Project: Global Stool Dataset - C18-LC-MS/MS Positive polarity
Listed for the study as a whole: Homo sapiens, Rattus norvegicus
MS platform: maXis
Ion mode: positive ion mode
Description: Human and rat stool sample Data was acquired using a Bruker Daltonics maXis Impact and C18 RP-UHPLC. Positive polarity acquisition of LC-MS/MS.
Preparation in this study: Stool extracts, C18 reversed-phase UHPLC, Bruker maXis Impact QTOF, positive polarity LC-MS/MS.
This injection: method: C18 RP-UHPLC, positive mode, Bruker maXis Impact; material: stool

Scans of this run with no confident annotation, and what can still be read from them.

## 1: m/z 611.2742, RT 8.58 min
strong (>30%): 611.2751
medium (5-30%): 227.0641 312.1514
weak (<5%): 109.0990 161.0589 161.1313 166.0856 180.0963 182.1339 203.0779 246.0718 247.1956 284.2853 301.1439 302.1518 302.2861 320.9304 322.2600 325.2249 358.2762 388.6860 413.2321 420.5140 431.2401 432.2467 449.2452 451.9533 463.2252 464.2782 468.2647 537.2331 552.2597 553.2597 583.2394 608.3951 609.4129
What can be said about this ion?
Mass differences fit C2H4 to 583.2394. No formula scored well. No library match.

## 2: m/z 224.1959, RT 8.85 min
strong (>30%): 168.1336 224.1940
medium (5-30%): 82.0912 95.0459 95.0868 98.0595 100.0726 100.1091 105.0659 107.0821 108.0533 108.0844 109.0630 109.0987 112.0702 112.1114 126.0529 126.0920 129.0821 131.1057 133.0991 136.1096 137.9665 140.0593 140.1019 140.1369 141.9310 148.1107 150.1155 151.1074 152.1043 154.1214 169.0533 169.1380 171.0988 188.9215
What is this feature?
Mass differences fit C4H8 to 168.1336. No formula scored well. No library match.

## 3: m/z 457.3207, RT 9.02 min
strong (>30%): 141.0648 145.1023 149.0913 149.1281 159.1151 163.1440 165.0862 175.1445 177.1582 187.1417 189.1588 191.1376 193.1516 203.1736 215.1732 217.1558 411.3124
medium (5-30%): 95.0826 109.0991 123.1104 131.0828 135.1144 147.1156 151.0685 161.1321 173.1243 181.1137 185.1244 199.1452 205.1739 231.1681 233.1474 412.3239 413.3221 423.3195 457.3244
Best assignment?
Mass differences fit CH2O2 to 411.3124. Small ions: 161.1321 C12H17+. No formula scored well. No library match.
